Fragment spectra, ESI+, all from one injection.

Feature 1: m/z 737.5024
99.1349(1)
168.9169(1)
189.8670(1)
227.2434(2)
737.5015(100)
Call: Composition C36H74NaO13+; not identified further. Another ion of the same compound would help confirm this. RT = 13.3 min

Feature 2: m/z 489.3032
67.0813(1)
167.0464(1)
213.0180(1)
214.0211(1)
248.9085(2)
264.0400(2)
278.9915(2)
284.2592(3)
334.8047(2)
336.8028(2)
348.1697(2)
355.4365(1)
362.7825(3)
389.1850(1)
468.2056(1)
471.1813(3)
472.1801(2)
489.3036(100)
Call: Composition C23H46NaO9+; not identified further. Another ion of the same compound would help confirm this. RT = 13.5 min

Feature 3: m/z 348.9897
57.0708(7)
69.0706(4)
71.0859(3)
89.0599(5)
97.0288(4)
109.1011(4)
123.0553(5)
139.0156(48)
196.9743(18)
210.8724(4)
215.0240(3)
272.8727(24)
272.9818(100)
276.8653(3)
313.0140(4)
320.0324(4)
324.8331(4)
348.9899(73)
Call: Composition C9H18Cl3NaO4P+; not identified further. RT = 13.5 min

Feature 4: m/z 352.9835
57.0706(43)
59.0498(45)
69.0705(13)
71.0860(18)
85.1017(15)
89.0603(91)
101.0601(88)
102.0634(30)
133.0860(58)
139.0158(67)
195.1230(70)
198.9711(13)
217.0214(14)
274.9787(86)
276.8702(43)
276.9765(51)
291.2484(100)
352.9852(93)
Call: Fragments with one fitting formula: 133.0860 C6H13O3+, 101.0601 C5H9O2+, 89.0603 C4H9O2+, 85.1017 C6H13+, 71.0860 C5H11+, 69.0705 C5H9+, 59.0498 C3H7O+. Often a marker: 133.0860 (polyethylene glycol unit), 89.0603 (polyethylene glycol unit); isomers are possible. RT = 13.5 min

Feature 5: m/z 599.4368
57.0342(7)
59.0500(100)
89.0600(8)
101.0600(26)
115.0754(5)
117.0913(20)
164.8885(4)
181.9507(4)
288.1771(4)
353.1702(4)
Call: Tentatively CC(O)COC(C)COC(C)COC(C)COC(C)COCC(C)OCC(C)OCC(C)OCC(C)OCC(C)O or a related isomer (C30H62O11, [M+H]+). Class: Organooxygen compounds. Estimated probability 0.52. RT = 13.5 min.
Peak formulas, by exact mass: 57.0342 C3H5O+; 59.0500 C3H7O+; 89.0600 C4H9O2+; 101.0600 C5H9O2+; 115.0754 C6H11O2+; 117.0913 C6H13O2+
Structure candidates for C30H62O11 [M+H]+, most likely first: PPG (10), CC(O)COC(C)COC(C)COC(C)COC(C)COC(C)COC(C)COC(C)COC(C)COC(C)CO 0.30; CC(O)COC(C)COC(C)COC(C)COC(C)COCC(C)OCC(C)OCC(C)OCC(C)OCC(C)O 0.13; not listed 0.57

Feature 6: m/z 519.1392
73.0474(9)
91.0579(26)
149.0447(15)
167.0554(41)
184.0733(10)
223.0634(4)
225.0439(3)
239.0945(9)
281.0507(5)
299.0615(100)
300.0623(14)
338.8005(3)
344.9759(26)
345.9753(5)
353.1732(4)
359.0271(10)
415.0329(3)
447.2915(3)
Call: Reads as siloxane background ion. Estimated probability 0.95. RT = 13.5 min

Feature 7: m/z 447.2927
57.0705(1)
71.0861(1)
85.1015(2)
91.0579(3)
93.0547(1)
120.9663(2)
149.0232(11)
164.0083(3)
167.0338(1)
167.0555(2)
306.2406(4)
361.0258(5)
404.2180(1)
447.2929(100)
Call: Best ion formula, uncertain: C21H44NaO8+. Another ion of the same compound would help confirm this. RT = 13.6 min

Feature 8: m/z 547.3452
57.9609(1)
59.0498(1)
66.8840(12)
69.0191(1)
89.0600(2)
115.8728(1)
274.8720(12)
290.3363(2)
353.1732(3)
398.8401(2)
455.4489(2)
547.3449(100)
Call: Composition C26H52NaO10+; not identified further. Another ion of the same compound would help confirm this. RT = 13.7 min

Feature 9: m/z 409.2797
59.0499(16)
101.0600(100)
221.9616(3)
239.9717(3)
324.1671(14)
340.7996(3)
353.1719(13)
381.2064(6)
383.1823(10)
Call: Best ion formula, uncertain: C20H41O8+. This spectrum alone may not be enough to confirm it. Estimated probability 0.59. RT = 13.7 min.
Peak formulas, by exact mass: 59.0499 C3H7O+; 101.0600 C5H9O2+

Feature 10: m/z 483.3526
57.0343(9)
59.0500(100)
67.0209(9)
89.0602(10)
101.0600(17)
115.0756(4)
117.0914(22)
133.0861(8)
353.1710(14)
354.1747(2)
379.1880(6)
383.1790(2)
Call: Tentatively PPG (8), CC(O)COC(C)COC(C)COC(C)COC(C)COC(C)COC(C)COC(C)CO (C24H50O9, [M+H]+). Class: Organooxygen compounds. Estimated probability 0.56. RT = 13.7 min.
Peak formulas, by exact mass: 57.0343 C3H5O+; 59.0500 C3H7O+; 89.0602 C4H9O2+; 101.0600 C5H9O2+; 115.0756 C6H11O2+; 117.0914 C6H13O2+; 133.0861 C6H13O3+
Structure candidates for C24H50O9 [M+H]+, most likely first: PPG (8), CC(O)COC(C)COC(C)COC(C)COC(C)COC(C)COC(C)COC(C)CO 0.56; not listed 0.44

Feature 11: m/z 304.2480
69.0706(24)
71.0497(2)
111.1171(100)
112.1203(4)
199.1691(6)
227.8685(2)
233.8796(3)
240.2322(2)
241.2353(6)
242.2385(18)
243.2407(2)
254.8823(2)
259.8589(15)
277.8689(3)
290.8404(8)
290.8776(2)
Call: Tentatively 2,2,4-Trimethyl-1,3-pentadienol diisobutyrate, CC(C)C(=O)OCC(C)(C)C(OC(=O)C(C)C)C(C)C (C16H30O4, [M+NH4]+). Estimated probability 0.69. RT = 13.7 min.
Peak formulas, by exact mass: 69.0706 C5H9+; 111.1171 C8H15+; 199.1691 C12H23O2+
Structure candidates for C16H30O4 [M+NH4]+, most likely first: 2,2,4-Trimethyl-1,3-pentadienol diisobutyrate, CC(C)C(=O)OCC(C)(C)C(OC(=O)C(C)C)C(C)C 0.69; (3-butanoyloxy-2,2,4-trimethylpentyl) butanoate, CCCC(=O)OCC(C)(C)C(OC(=O)CCC)C(C)C 0.05; not listed 0.26

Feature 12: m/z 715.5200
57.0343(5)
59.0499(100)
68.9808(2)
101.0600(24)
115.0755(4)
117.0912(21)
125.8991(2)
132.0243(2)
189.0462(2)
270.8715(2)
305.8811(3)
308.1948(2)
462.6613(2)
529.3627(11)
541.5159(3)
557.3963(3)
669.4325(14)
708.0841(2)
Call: Fragments with one fitting formula: 117.0912 C6H13O2+, 101.0600 C5H9O2+. RT = 13.7 min

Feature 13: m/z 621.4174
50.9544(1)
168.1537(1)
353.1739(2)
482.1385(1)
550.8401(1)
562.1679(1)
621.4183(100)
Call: Composition C30H62NaO11+; not identified further. Another ion of the same compound would help confirm this. RT = 13.8 min

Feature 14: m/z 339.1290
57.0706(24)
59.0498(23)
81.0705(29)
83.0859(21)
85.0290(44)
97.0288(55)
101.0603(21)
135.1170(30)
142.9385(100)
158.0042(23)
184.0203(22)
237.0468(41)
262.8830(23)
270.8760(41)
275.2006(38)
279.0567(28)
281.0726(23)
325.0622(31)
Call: Fragments with one fitting formula: 135.1170 C10H15+, 101.0603 C5H9O2+, 97.0288 C5H5O2+, 85.0290 C4H5O2+, 83.0859 C6H11+, 81.0705 C6H9+, 59.0498 C3H7O+. RT = 13.8 min

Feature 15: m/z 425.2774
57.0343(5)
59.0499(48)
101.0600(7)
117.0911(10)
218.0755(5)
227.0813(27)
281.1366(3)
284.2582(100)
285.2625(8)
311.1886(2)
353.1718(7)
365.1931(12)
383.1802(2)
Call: Best ion formula, uncertain: C19H42N2O6P+. RT = 13.8 min

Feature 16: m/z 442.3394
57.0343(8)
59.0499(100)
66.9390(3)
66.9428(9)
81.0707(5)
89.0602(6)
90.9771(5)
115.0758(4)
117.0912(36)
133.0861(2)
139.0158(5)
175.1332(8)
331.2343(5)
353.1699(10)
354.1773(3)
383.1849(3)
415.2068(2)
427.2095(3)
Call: Likely PPG (7), CC(O)COC(C)COC(C)COC(C)COC(C)COC(C)COC(C)CO or a close isomer (C21H44O8, [M+NH4]+). Class: Organooxygen compounds. Estimated probability 0.89. RT = 13.8 min.
Peak formulas, by exact mass: 57.0343 C3H5O+; 59.0499 C3H7O+; 81.0707 C6H9+; 89.0602 C4H9O2+; 115.0758 C6H11O2+; 117.0912 C6H13O2+; 175.1332 C9H19O3+
Structure candidates for C21H44O8 [M+NH4]+, most likely first: PPG (7), CC(O)COC(C)COC(C)COC(C)COC(C)COC(C)COC(C)CO 0.33; CC(O)COCC(C)OCC(C)OCC(C)OCC(C)OCC(C)OCC(C)O 0.06; not listed 0.61

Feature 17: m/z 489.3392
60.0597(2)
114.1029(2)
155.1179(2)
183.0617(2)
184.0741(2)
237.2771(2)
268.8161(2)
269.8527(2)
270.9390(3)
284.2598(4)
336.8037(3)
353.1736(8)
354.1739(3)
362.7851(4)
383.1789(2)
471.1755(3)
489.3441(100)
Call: Fragments with one fitting formula: 155.1179 C8H15N2O+, 114.1029 C5H12N3+. RT = 13.9 min

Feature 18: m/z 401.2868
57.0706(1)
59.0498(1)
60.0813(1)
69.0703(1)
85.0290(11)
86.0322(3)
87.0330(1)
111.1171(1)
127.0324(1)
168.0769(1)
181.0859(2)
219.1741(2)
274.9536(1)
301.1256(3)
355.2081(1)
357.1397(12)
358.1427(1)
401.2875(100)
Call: Fragments with one fitting formula: 168.0769 C7H10N3O2+, 111.1171 C8H15+, 85.0290 C4H5O2+, 69.0703 C5H9+, 60.0813 C3H10N+, 59.0498 C3H7O+, 57.0706 C4H9+. Often a marker: 85.0290 (the acylcarnitine marker); isomers are possible. RT = 13.9 min

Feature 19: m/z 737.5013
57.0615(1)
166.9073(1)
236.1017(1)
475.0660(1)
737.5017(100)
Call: Composition C36H74NaO13+; not identified further. Another ion of the same compound would help confirm this. RT = 14.0 min

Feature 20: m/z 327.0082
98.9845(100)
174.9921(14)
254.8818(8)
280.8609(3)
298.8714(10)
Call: Best ion formula, uncertain: C9H19Cl3O4P+. Class: Organic phosphoric acids and derivatives. Estimated probability 0.66. RT = 14.0 min.
Structure candidates for C9H18Cl3O4P [M+H]+, most likely first: Tris(1-chloro-2-propyl)phosphate, CC(CCl)OP(=O)(OC(C)CCl)OC(C)CCl 0.22; not listed 0.78

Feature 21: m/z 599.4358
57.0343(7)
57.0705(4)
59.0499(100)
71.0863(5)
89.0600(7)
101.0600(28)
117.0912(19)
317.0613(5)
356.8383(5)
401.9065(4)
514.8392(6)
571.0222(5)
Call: Tentatively CC(O)COC(C)COC(C)COC(C)COC(C)COCC(C)OCC(C)OCC(C)OCC(C)OCC(C)O or a related isomer (C30H62O11, [M+H]+). Class: Organooxygen compounds. Estimated probability 0.52. RT = 14.1 min.
Peak formulas, by exact mass: 57.0343 C3H5O+; 57.0705 C4H9+; 59.0499 C3H7O+; 71.0863 C5H11+; 89.0600 C4H9O2+; 101.0600 C5H9O2+; 117.0912 C6H13O2+
Structure candidates for C30H62O11 [M+H]+, most likely first: PPG (10), CC(O)COC(C)COC(C)COC(C)COC(C)COC(C)COC(C)COC(C)COC(C)COC(C)CO 0.30; CC(O)COC(C)COC(C)COC(C)COC(C)COCC(C)OCC(C)OCC(C)OCC(C)OCC(C)O 0.13; not listed 0.57

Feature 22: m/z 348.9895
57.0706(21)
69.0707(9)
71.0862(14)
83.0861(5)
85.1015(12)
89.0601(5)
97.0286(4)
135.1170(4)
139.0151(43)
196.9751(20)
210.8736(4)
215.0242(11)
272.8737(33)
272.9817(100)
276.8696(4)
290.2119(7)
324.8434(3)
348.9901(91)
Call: Composition C9H18Cl3NaO4P+; not identified further. RT = 14.1 min

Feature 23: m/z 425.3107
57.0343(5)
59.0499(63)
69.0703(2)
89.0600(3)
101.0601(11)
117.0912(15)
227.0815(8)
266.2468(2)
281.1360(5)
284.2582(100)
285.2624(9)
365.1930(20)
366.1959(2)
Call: Composition C21H45O8+; not identified further. RT = 14.1 min

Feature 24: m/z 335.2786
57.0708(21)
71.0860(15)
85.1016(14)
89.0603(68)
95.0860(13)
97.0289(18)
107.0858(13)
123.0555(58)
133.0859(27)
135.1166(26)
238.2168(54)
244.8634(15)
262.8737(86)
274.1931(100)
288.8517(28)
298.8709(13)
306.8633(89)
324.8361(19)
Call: Best ion formula, uncertain: C18H39O5+. Much of the strong signal is not assigned to this ion. RT = 14.2 min

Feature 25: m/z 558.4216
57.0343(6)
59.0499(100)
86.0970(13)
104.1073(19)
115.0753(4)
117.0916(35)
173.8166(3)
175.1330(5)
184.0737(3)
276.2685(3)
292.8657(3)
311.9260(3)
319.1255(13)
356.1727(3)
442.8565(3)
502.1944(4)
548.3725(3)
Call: Likely PPG (9), CC(O)COC(C)COC(C)COC(C)COC(C)COC(C)COC(C)COC(C)COC(C)CO (C27H56O10, [M+NH4]+). Class: Organooxygen compounds. Estimated probability 0.90. RT = 14.2 min.
Peak formulas, by exact mass: 57.0343 C3H5O+; 59.0499 C3H7O+; 117.0916 C6H13O2+; 175.1330 C9H19O3+
Structure candidates for C27H56O10 [M+NH4]+, most likely first: PPG (9), CC(O)COC(C)COC(C)COC(C)COC(C)COC(C)COC(C)COC(C)COC(C)CO 0.90; not listed 0.10

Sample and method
Species: Bathymodiolus brooksi
MS platform: Q Exactive
Preparation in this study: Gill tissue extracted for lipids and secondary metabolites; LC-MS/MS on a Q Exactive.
Sample metadata: material: gill tissue
Project: Bathymodiolus comp
Tags: metabolomics
MassIVE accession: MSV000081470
